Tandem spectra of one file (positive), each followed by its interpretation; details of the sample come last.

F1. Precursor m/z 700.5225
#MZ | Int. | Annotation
337.3023 | 0.295 | 
364.2975 | 1.000 | C26H38N+
388.2846 | 0.093 | 
390.2996 | 0.057 | C24H40NO3+
682.5944 | 0.174 | 
Interpretation: The ion is C39H75NO7P+. Class: Glycerophospholipids. This scan alone may not settle the call. RT 3175 s.

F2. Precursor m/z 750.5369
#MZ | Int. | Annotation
361.3423 | 0.263 | 
364.3223 | 0.619 | 
387.3586 | 0.301 | 
390.3153 | 1.000 | C28H40N+
390.9507 | 0.060 | 
609.5956 | 0.086 | 
732.6442 | 0.231 | 
Interpretation: The ion is C43H77NO7P+. Class: Glycerophospholipids. This scan alone may not settle the call. RT 3197 s.

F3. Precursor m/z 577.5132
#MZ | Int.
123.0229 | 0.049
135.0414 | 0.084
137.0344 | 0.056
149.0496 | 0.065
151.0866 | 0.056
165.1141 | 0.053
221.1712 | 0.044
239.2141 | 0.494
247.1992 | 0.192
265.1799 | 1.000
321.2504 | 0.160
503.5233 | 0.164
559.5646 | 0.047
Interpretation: The ion is C37H69O4+. This scan alone may not settle the call. RT 3217 s.

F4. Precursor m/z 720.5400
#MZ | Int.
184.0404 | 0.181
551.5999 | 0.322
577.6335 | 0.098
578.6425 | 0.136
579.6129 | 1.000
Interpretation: Ion formula probably C39H77NO8P+. The selected precursor is its M+2 isotope peak. RT 3221 s.

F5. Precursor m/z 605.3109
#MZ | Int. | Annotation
159.0729 | 0.044 | 
215.1303 | 0.100 | 
223.0334 | 0.087 | 
241.0894 | 0.113 | 
243.1819 | 0.065 | 
271.2010 | 0.403 | 
279.1368 | 0.447 | C19H19O2+
297.1095 | 0.141 | 
335.1996 | 1.000 | C23H27O2+
353.1779 | 0.048 | 
437.1578 | 0.050 | 
493.1975 | 0.225 | 
549.2281 | 0.580 | 
Interpretation: Likely Bis (2,4-di-tert-butylphenyl) pentaerythritol diphosphite, CC(C)(C)c1ccc(OP2OCC3(CO2)COP(Oc2ccc(C(C)(C)C)cc2C(C)(C)C)OC3)c(C(C)(C)C)c1 (C33H50O6P2, [M+H]+). Class: Benzene and substituted derivatives. This scan alone may not settle the call. RT 3222 s.
Structure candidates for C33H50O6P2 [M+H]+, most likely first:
- Bis (2,4-di-tert-butylphenyl) pentaerythritol diphosphite, CC(C)(C)c1ccc(OP2OCC3(CO2)COP(Oc2ccc(C(C)(C)C)cc2C(C)(C)C)OC3)c(C(C)(C)C)c1: 73%
- something else: 27%

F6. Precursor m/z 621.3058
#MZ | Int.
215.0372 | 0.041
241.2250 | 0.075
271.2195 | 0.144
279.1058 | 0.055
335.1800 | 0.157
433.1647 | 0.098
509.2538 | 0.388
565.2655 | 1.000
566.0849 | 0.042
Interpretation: The ion is C33H51O7P2+. This scan alone may not settle the call. RT 3230 s.

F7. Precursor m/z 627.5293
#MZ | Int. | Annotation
91.0539 | 0.399 | C7H7+
93.0696 | 0.245 | C7H9+
95.0852 | 0.631 | C7H11+
97.1008 | 0.185 | C7H13+
105.0695 | 0.333 | C8H9+
107.0851 | 0.148 | C8H11+
109.1008 | 0.333 | C8H13+
111.1163 | 0.088 | C8H15+
117.0694 | 0.150 | C9H9+
119.0850 | 0.443 | C9H11+
121.1007 | 0.160 | C9H13+
123.1162 | 0.164 | C9H15+
131.0849 | 0.151 | C10H11+
133.1006 | 0.323 | C10H13+
145.1006 | 0.089 | C11H13+
147.1161 | 0.135 | C11H15+
157.1005 | 0.084 | C12H13+
171.1160 | 0.091 | C13H15+
203.1782 | 0.247 | C15H23+
341.3033 | 1.000 | C21H41O3+
395.3141 | 0.091 | C24H43O4+
627.5316 | 0.131 | precursor
Interpretation: Ion formula probably C41H71O4+. RT 3249 s.

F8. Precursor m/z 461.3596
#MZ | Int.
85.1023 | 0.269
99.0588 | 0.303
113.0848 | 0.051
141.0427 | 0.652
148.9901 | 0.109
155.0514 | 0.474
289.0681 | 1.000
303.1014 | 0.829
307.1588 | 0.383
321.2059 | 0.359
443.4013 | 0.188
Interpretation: Ion formula probably C29H49O4+. This scan alone may not settle the call. Much of the strong signal is not assigned to this ion. RT 3290 s.

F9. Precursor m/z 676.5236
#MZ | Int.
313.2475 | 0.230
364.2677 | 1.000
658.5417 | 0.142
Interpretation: Ion formula probably C37H75NO7P+. This scan alone may not settle the call. RT 3320 s.

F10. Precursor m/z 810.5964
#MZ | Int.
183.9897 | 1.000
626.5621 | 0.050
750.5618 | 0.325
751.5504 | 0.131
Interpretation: The ion is C46H85NO8P+. This scan alone may not settle the call. Much of the strong signal is not assigned to this ion. RT 3333 s.

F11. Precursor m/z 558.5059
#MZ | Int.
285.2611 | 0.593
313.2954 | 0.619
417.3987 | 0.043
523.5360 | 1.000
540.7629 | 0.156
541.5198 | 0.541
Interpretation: Ion formula probably C33H68NO5+. This scan alone may not settle the call. Much of the strong signal is not assigned to this ion. RT 3334 s.

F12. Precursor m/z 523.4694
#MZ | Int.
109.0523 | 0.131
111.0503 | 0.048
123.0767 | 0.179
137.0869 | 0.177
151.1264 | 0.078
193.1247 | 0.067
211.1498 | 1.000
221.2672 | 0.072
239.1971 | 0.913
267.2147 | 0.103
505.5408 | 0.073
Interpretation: The ion is C33H63O4+. This scan alone may not settle the call. RT 3334 s.

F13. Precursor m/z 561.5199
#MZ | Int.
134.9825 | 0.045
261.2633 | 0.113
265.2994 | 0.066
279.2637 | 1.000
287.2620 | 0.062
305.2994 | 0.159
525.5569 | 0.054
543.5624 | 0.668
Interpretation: Ion formula probably C37H69O3+. This scan alone may not settle the call. Much of the strong signal is not assigned to this ion. RT 3344 s.

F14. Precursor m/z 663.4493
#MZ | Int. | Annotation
439.2011 | 0.141 | C26H32O4P+
495.2633 | 1.000 | C30H40O4P+
551.3254 | 0.638 | C34H48O4P+
607.3881 | 0.157 | C38H56O4P+
Interpretation: Likely Tris(2,4-di-tert-butylphenyl)phosphate, CC(C)(C)c1ccc(OP(=O)(Oc2ccc(C(C)(C)C)cc2C(C)(C)C)Oc2ccc(C(C)(C)C)cc2C(C)(C)C)c(C(C)(C)C)c1 (C42H63O4P, [M+H]+). Class: Organic phosphoric acids and derivatives. RT 3352 s.
Structure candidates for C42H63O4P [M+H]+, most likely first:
- Tris(2,4-di-tert-butylphenyl)phosphate, CC(C)(C)c1ccc(OP(=O)(Oc2ccc(C(C)(C)C)cc2C(C)(C)C)Oc2ccc(C(C)(C)C)cc2C(C)(C)C)c(C(C)(C)C)c1: 80%
- tris(3,5-ditert-butylphenyl) phosphate, CC(C)(C)c1cc(OP(=O)(Oc2cc(C(C)(C)C)cc(C(C)(C)C)c2)Oc2cc(C(C)(C)C)cc(C(C)(C)C)c2)cc(C(C)(C)C)c1: 4%
- something else: 16%

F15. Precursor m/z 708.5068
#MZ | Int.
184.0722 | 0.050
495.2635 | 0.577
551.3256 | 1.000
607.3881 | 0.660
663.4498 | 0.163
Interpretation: Neutral losses: C2H7N to 663.4498. Formula candidates: C44H71NO4P+, score 0.13. RT 3352 s.

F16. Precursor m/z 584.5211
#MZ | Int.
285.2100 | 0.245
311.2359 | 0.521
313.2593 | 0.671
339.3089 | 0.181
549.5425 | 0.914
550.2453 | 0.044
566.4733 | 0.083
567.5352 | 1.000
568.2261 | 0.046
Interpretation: Ion formula probably C35H70NO5+. Much of the strong signal is not assigned to this ion. RT 3355 s.

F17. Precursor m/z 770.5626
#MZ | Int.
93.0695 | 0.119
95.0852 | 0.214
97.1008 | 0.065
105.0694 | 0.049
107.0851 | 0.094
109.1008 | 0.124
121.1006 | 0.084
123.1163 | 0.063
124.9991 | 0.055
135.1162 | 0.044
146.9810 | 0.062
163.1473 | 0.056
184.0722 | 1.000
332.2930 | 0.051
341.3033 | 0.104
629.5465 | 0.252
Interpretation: Neutral losses: C2H8NO4P to 629.5465. Fragments with one fitting formula: 163.1473 C12H19+, 123.1163 C9H15+, 121.1006 C9H13+, 109.1008 C8H13+, 107.0851 C8H11+, 97.1008 C7H13+, 95.0852 C7H11+, 93.0695 C7H9+. RT 3357 s.

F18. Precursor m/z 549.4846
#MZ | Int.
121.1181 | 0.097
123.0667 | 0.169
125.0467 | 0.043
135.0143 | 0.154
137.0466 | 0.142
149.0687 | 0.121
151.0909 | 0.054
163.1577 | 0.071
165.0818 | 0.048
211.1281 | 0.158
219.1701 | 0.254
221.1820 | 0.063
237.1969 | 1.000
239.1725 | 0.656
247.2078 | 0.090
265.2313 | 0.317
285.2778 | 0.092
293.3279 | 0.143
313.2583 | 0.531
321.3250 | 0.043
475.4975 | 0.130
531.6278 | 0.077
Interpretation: The ion is C35H65O4+. This scan alone may not settle the call. Much of the strong signal is not assigned to this ion. RT 3359 s.

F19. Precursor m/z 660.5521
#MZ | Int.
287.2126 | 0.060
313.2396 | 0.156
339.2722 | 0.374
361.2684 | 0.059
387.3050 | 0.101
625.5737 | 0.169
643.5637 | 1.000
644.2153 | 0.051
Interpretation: Ion formula probably C41H74NO5+. Much of the strong signal is not assigned to this ion. RT 3390 s.

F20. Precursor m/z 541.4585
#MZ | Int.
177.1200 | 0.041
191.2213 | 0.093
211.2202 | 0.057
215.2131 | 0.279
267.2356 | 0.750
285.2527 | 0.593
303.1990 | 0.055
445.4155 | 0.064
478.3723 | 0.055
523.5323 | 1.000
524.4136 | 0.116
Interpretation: The ion is C36H61O3+. This scan alone may not settle the call. Much of the strong signal is not assigned to this ion. RT 3396 s.

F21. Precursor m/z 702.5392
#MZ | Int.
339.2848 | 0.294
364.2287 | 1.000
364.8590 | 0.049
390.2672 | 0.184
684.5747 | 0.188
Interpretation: Ion formula probably C39H77NO7P+. Class: Glycerophospholipids. RT 3398 s.

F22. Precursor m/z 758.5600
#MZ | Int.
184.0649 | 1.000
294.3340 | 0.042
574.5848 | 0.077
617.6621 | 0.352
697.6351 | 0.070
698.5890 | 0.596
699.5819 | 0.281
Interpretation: Ion formula probably C40H82NNaO8P+. Another ion of the same compound would help confirm this. RT 3401 s.

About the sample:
Organism or sample type: Mus musculus
Acquired on: LTQ Orbitrap Velos
Study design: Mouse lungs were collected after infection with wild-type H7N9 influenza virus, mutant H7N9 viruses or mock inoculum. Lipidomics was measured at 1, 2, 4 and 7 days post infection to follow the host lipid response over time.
Sample metadata: material: lung; method: lipidomics LC-MS/MS positive mode, LTQ Orbitrap Velos; time: 2 days
Title: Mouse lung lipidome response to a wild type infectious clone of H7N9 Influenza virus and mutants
Tags: omics, lipidomics, H7N9
